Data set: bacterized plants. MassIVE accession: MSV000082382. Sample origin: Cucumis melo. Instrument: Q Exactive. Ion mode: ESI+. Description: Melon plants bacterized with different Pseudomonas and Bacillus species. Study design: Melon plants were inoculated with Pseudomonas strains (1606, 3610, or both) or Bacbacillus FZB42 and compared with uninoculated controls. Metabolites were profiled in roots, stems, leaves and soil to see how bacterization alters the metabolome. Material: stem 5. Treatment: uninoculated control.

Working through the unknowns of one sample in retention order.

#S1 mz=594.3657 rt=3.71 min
{"peaks": {"82.058": 6, "88.899": 6, "93.889": 7, "97.065": [9, "C6H9O+"], "111.081": [16, "C7H11O+"], "139.075": [8, "C8H11O2+"], "183.117": [7, "C14H15+"], "210.133": [7, "C8H20NO5+"], "369.205": 13, "481.294": [27, "C30H41O5+"], "499.306": [100, "C30H43O6+ loss of C2H9NO3"], "534.458": 8, "552.707": 7}}
Identity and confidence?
C32H52NO9+; most likely C32H48O9 as [M+NH4]+. No structure assigned. A better scan would help confirm this. Confidence 0.92.
Possible structures for C32H48O9 [M+NH4]+ (probability): 30% CC(=O)OC(C)(C)C=CC(=O)C(C)(O)C1C(O)CC2(C)C3C(O)C=C4C(CC(O)C(O)C4(C)C)C3(C)C(=O)CC12C; 4% CC(=O)OC1C(C(C)(O)C(=O)C=CC(C)(C)O)C2(C)CC(=O)C3(C)C4CC(O)C(O)C(C)(C)C4=CCC3C2(C)C1O; 4% CC(=O)OC(C)(C)C=CC(=O)C(C)(O)C1C(O)CC2(C)C3CC=C(C(C)C)C(CC(=O)CO)C3(CO)C(=O)CC12C; 4% CC(=O)OC1C(O)C(C(C)(O)C(=O)C=CC(C)(C)O)C2(C)CC(=O)C3(C)C4CC(O)C(O)C(C)(C)C4=CCC3C12C; 58% not listed

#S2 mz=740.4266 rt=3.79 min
{"peaks": {"95.086": [20, "C7H11+"], "113.096": [100, "C7H13O+"], "145.101": [17, "C11H13+"], "149.096": [8, "C10H13O+"], "159.117": [14, "C12H15+"], "167.106": [25, "C10H15O2+"], "173.096": [9, "C12H13O+"], "189.127": [19, "C13H17O+"], "205.122": [22, "C13H17O2+"], "215.106": [15, "C14H15O2+"], "405.278": [8, "C28H37O2+"], "465.300": 48, "483.310": [83, "C30H43O5+"], "501.320": [37, "C30H45O6+"]}}
Annotation?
C38H62NO13+; most likely C38H58O13 as [M+NH4]+. No structure assigned. A better scan would help confirm this. Confidence 0.92.
Possible structures for C38H58O13 [M+NH4]+ (probability): 24% Arvenin II, CC(=O)OC(C)(C)CCC(=O)C(C)(O)C1C(O)CC2(C)C3CC=C4C(CC(OC5OC(CO)C(O)C(O)C5O)C(=O)C4(C)C)C3(C)C(=O)CC12C; 76% not listed

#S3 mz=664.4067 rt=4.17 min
{"peaks": {"105.070": [14, "C8H9+"], "107.085": [13, "C8H11+"], "109.101": [28, "C8H13+"], "147.117": [23, "C11H15+"], "189.128": [48, "C13H17O+"], "307.206": [18, "C22H27O+"], "325.216": [61, "C22H29O2+"], "343.228": [21, "C22H31O3+"], "367.225": [26, "C24H31O3+"], "385.238": [46, "C24H33O4+"], "407.293": [22, "C28H39O2+"], "425.306": [17, "C28H41O3+"], "449.304": 26, "467.316": [100, "C30H43O4+"]}}
What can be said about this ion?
C36H58NO10+; most likely C36H54O10 as [M+NH4]+. No structure assigned. Confidence 0.88.
Possible structures for C36H54O10 [M+NH4]+ (probability): 12% CC(C)=CC1CC(C)(O)C2C(CC3(C)C4CC=C5C(CC(OC6OC(CO)C(O)C(O)C6O)C(=O)C5(C)C)C4(C)C(=O)CC23C)O1 (in silico); 88% not listed

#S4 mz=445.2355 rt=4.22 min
{"peaks": {"93.070": [17, "C7H9+"], "113.000": [53, "CH6O4P+"], "119.085": [15, "C9H11+"], "133.101": [20, "C10H13+"], "147.117": [18, "C11H15+"], "161.133": [28, "C12H17+"], "169.026": [17, "C4H10O5P+"], "171.117": [14, "C13H15+"], "175.149": [30, "C13H19+"], "187.036": [19, "C4H12O6P+"], "217.195": [16, "C16H25+"], "241.195": [62, "C18H25+"], "259.206": [58, "C18H27O+"], "333.242": [100, "C21H33O3+"]}}
Identity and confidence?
C22H38O7P+; most likely C22H37O7P as [M+H]+. No structure assigned. Confidence 0.85.
Possible structures for C22H37O7P [M+H]+ (probability): 8% CCC=CCC=CCC=CCC=CCCCCC(=O)OCC(O)COP(=O)(O)OC (in silico); 3% CCC=CCC=CCC=CCC=CCCCCC(=O)OC(CO)COP(=O)(O)OC (in silico); 89% not listed

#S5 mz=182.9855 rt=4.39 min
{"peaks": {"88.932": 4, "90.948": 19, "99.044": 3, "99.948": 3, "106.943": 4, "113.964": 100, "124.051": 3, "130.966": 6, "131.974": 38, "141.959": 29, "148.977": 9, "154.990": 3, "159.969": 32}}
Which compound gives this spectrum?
Reads as inorganic or metal-containing ion. Confidence 0.80.

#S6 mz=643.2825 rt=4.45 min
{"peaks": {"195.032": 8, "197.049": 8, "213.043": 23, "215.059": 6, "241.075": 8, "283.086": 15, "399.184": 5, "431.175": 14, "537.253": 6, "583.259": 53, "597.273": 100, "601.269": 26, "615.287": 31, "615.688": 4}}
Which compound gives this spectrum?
Mass differences fit CO to 615.287, C2H2O to 601.269, C2H4O2 to 583.259. Tentative formulas, best first: C40H39N2O6+ (score 0.26, explains 90%). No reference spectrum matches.

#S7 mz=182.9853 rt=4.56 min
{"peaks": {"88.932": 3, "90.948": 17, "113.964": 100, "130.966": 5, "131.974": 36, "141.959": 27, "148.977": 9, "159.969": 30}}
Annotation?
Reads as inorganic or metal-containing ion. Confidence 0.80.

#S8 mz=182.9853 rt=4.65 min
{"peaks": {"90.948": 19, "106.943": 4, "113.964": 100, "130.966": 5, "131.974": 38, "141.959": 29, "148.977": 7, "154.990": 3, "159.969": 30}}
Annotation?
Reads as inorganic or metal-containing ion. Confidence 0.80.

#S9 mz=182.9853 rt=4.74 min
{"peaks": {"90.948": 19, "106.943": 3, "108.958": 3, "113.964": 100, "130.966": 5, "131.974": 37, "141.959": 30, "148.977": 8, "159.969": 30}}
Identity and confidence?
Reads as inorganic or metal-containing ion. Confidence 0.80.

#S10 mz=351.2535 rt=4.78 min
{"peaks": {"79.055": [27, "C6H7+"], "81.070": [30, "C6H9+"], "93.070": [47, "C7H9+"], "95.086": [27, "C7H11+"], "105.070": [25, "C8H9+"], "107.086": [32, "C8H11+"], "119.086": [32, "C9H11+"], "121.101": [39, "C9H13+"], "133.101": [54, "C10H13+"], "135.117": [52, "C10H15+"], "147.117": [58, "C11H15+"], "161.133": [39, "C12H17+"], "259.206": [100, "C18H27O+ loss of C3H8O3"], "351.255": [54, "C21H35O4+ (precursor)"]}}
What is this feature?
C21H35O4+; most likely C21H34O4 as [M+H]+. No structure assigned. Confidence 0.92.

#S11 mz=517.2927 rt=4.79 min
{"peaks": {"105.070": [20, "C8H9+"], "113.000": [92, "CH6O4P+"], "123.080": [18, "C8H11O+"], "133.101": [9, "C10H13+"], "179.143": [58, "C12H19O+"], "187.036": [27, "C4H12O6P+"], "205.158": [9, "C14H21O+"], "289.218": [18, "C19H29O2+"], "303.269": [10, "C21H35O+"], "331.263": [100, "C22H35O2+"], "349.273": [10, "C22H37O3+"], "387.290": [21, "C25H39O3+"], "405.300": [99, "C25H41O4+"], "517.291": [10, "C26H46O8P+ (precursor)"]}}
Annotation?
Best ion formula, uncertain: C26H46O8P+. Confidence 0.67.

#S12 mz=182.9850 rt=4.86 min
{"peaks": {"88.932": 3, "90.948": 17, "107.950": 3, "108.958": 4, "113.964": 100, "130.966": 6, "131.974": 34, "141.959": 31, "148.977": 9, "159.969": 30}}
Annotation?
Reads as inorganic or metal-containing ion. Confidence 0.80.

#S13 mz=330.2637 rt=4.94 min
{"peaks": {"79.054": [9, "C6H7+"], "81.070": [42, "C6H9+"], "83.049": [9, "C5H7O+"], "93.070": [23, "C7H9+"], "95.086": [20, "C7H11+"], "105.070": [9, "C8H9+"], "107.086": [18, "C8H11+"], "109.101": [74, "C8H13+"], "119.086": [10, "C9H11+"], "139.112": [10, "C9H15O+"], "155.107": [37, "C9H15O2+"], "173.118": [100, "C9H17O3+"], "269.266": 17, "277.216": [25, "C18H29O2+ loss of 2 H2O + NH3"]}}
Identity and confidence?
A weak lead: FA 18:2;O2, C18H32O4, [M+NH4]+. Confidence 0.51.

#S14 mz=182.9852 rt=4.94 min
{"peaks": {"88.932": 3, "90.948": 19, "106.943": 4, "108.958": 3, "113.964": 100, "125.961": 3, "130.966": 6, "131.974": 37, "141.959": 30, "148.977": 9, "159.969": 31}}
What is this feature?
Reads as inorganic or metal-containing ion. Confidence 0.80.

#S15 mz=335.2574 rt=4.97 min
{"peaks": {"79.054": [17, "C6H7+"], "81.070": [50, "C6H9+"], "93.070": [28, "C7H9+"], "95.085": [49, "C7H11+"], "107.086": [18, "C8H11+"], "109.101": [30, "C8H13+"], "121.101": [21, "C9H13+"], "133.101": [8, "C10H13+"], "135.117": [17, "C10H15+"], "145.101": [7, "C11H13+"], "147.117": [8, "C11H15+"], "149.132": [8, "C11H17+"], "261.221": [8, "C18H29O+ loss of C3H6O2"], "335.258": [100, "C21H35O3+ (precursor)"]}}
Annotation?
A weak lead: MG 18:3, C21H36O4, [M+H-H2O]+. Confidence 0.68.
